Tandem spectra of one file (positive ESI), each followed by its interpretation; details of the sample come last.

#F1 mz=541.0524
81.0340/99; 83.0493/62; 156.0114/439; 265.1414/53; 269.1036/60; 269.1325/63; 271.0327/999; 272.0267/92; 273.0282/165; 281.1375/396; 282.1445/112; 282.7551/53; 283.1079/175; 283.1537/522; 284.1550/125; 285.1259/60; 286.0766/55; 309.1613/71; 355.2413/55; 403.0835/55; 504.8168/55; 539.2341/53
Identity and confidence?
Possibly a dimer of the ion at 271.0327. By mass alone: 83.0493 C5H7O+, 81.0340 C5H5O+. Formula: undetermined. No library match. It comes off at 2.2 min.

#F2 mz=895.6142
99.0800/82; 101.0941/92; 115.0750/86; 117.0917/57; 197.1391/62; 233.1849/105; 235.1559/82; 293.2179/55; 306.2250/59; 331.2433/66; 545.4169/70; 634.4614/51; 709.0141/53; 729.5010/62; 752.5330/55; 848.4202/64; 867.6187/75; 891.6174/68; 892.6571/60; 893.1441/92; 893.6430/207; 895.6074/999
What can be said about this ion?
Neutral losses: CO to 867.6187. By mass alone: 115.0750 C6H11O2+. Formula: undetermined. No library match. It comes off at 8.7 min.

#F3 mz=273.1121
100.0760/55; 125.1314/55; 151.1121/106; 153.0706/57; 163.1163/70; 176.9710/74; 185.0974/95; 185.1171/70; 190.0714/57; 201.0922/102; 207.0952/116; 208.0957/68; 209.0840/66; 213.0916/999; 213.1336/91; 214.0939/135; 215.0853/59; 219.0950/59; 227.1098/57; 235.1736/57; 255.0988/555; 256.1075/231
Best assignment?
Ion formula C16H17O4+; adduct and structure open. It comes off at 3.1 min.

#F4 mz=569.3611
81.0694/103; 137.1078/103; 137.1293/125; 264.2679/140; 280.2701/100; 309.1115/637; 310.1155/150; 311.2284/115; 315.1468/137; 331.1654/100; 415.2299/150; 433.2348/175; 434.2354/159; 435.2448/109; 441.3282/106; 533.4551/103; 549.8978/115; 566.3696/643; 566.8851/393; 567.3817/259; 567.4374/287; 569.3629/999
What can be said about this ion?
By mass alone: 137.1078 C8H13N2+, 81.0694 C6H9+. Formula: undetermined. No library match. It comes off at 8.4 min.

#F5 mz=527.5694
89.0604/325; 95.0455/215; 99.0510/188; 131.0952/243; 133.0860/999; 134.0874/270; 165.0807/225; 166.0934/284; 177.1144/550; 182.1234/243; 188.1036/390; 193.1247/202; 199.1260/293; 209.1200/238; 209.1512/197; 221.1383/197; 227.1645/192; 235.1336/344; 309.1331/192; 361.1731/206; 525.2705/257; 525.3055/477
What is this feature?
By mass alone: 133.0860 C6H13O3+. Commonly read as 133.0860 (polyethylene glycol unit), though other structures fit. Formula: undetermined. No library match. It comes off at 3.9 min.
